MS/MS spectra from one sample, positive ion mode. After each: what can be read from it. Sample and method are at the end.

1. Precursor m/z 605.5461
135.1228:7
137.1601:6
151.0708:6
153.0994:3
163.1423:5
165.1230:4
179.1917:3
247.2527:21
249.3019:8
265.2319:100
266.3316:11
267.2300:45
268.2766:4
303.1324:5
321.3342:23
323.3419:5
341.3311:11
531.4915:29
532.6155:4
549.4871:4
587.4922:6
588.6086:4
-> Composition C39H73O4+; not identified further. A better scan would help confirm this. Elutes at 5098 s.

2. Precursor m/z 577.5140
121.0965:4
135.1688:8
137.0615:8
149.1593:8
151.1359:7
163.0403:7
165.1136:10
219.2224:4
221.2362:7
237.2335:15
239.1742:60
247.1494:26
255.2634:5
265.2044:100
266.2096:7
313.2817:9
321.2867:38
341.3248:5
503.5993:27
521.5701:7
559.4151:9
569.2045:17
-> Composition C37H69O4+; not identified further. A better scan would help confirm this. Elutes at 5107 s.

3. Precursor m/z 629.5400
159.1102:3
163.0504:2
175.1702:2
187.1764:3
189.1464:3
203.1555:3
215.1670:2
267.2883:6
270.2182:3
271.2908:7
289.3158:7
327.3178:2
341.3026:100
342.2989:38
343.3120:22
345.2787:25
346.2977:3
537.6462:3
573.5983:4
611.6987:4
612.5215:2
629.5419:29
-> Formula candidates: C36H73N2O6+ 0.12. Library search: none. Elutes at 5131 s.

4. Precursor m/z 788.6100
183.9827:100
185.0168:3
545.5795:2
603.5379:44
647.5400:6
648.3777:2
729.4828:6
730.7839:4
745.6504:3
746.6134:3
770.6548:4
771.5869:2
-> Best ion formula, uncertain: C44H87NO8P+. A better scan would help confirm this. Much of the strong signal is not assigned to this ion. Elutes at 5159 s.

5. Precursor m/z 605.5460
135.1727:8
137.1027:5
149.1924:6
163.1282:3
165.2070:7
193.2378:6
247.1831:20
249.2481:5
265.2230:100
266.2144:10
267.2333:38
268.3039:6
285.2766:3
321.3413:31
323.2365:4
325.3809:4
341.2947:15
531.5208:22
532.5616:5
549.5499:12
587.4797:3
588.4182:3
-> Best ion formula, uncertain: C39H73O4+. A better scan would help confirm this. Elutes at 5163 s.

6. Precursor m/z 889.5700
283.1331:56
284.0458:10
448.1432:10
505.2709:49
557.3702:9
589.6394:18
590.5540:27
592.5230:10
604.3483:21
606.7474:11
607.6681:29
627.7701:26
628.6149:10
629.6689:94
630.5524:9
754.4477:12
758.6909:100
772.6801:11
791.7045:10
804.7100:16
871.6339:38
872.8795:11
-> Best ion formula, uncertain: C47H86O13P+. Another ion of the same compound would help confirm this. Much of the strong signal is not assigned to this ion. Elutes at 5166 s.

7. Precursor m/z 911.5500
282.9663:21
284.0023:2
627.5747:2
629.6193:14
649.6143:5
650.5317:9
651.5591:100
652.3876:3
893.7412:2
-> Likely the lipid PI 38:3 (C47H85O13P, [M+Na]+). A better scan would help confirm this. Estimated probability 0.79. Elutes at 5168 s.

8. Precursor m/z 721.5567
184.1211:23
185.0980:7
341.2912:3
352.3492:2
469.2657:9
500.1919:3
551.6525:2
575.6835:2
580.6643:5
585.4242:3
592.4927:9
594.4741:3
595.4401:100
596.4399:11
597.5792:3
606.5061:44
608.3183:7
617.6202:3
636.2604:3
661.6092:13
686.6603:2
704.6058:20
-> Best ion formula, uncertain: C42H78N2O5P+. A better scan would help confirm this. Elutes at 5183 s.

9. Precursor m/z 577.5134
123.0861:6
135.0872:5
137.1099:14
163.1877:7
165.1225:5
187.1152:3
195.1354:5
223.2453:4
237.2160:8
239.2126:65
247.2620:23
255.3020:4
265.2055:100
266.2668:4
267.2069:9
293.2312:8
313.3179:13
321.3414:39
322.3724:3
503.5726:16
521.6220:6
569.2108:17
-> Composition C37H69O4+; not identified further. A better scan would help confirm this. Elutes at 5185 s.

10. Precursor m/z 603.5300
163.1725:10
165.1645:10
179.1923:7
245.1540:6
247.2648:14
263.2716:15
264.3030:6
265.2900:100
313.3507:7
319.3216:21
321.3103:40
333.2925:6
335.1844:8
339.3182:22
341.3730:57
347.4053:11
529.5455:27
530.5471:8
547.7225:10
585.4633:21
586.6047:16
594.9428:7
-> Best ion formula, uncertain: C39H71O4+. Elutes at 5189 s.

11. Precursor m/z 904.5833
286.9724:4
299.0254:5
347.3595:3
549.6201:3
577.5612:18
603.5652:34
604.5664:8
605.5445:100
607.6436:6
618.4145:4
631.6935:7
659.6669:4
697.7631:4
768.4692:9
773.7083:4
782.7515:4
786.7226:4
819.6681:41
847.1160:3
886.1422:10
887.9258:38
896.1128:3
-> Best ion formula, uncertain: C47H87NO13P+. Estimated probability 0.53. Elutes at 5194 s.

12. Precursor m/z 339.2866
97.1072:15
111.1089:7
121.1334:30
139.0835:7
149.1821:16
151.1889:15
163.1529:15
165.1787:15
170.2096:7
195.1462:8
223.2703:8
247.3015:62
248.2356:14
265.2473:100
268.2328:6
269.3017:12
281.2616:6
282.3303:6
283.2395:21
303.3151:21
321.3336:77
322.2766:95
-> Best ion formula, uncertain: C21H39O3+. A better scan would help confirm this. Much of the strong signal is not assigned to this ion. Elutes at 5202 s.

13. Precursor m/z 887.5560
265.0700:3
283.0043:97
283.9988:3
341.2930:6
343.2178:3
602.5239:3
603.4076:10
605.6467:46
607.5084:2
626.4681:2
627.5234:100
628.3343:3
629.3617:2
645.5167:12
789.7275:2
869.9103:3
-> Likely the lipid PI 38:4 (C47H83O13P, [M+H]+). Estimated probability 0.74. Elutes at 5218 s.

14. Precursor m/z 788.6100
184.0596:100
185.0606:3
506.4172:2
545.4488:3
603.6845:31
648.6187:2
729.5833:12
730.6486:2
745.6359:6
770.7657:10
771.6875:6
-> Best ion formula, uncertain: C44H87NO8P+. Estimated probability 0.58. Elutes at 5219 s.

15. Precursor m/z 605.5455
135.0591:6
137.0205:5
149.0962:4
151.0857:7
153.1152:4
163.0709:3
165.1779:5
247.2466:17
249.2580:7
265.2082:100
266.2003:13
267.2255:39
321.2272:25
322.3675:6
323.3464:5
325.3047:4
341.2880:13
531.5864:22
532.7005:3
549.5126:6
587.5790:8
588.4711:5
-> Composition C39H73O4+; not identified further. A better scan would help confirm this. Elutes at 5228 s.

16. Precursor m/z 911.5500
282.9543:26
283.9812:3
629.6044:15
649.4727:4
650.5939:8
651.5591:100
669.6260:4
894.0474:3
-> A weak lead: PI 38:3, C47H85O13P, [M+Na]+. A better scan would help confirm this. Estimated probability 0.60. Elutes at 5230 s.

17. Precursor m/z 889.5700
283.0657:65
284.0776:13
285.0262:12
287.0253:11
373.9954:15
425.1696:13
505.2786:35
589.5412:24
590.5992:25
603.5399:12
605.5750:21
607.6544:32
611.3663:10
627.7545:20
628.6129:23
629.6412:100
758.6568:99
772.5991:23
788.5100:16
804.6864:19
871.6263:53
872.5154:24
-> Best ion formula, uncertain: C47H86O13P+. Another ion of the same compound would help confirm this. Elutes at 5244 s.

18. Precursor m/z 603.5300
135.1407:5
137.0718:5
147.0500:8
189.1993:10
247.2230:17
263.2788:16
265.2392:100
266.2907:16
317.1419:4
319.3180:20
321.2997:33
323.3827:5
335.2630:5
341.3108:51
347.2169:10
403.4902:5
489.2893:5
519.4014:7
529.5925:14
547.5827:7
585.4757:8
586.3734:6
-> Composition C39H71O4+; not identified further. A better scan would help confirm this. Elutes at 5253 s.

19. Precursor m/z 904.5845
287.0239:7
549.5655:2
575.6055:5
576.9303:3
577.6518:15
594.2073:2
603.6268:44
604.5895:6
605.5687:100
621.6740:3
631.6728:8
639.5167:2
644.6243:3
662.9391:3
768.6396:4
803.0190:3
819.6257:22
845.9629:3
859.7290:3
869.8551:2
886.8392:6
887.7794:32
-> Best ion formula, uncertain: C47H87NO13P+. A better scan would help confirm this. Estimated probability 0.72. Elutes at 5261 s.

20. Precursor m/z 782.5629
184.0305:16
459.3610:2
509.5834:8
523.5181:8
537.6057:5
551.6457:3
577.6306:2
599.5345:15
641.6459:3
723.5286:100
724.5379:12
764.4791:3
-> A weak lead: PC 36:4, C44H80NO8P, [M+H]+. A better scan would help confirm this. Estimated probability 0.66. Elutes at 5268 s.

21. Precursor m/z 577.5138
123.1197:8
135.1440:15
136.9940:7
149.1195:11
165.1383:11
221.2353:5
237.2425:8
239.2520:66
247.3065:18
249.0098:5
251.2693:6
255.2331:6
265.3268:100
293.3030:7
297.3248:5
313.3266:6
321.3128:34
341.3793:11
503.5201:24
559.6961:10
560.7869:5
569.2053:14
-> Best ion formula, uncertain: C37H69O4+. A better scan would help confirm this. Elutes at 5274 s.

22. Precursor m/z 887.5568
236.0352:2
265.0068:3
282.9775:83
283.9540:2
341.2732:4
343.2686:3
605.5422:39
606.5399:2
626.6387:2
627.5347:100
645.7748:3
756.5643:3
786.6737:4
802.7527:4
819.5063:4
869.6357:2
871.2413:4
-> Best ion formula, uncertain: C47H84O13P+. A better scan would help confirm this. Elutes at 5281 s.

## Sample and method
Species: Homo sapiens
Instrument: LTQ Orbitrap Velos
Preparation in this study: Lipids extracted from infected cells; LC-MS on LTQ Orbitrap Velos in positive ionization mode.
Run details: material: cells; strain: 2B4; dose: MOI 5; treatment: icSARS-CoV delta ORF6 mutant infection; method: lipidomics, positive ionization, LTQ Orbitrap Velos; time: 12 h post-infection
Study: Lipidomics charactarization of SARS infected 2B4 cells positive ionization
Keywords: proteomics
MassIVE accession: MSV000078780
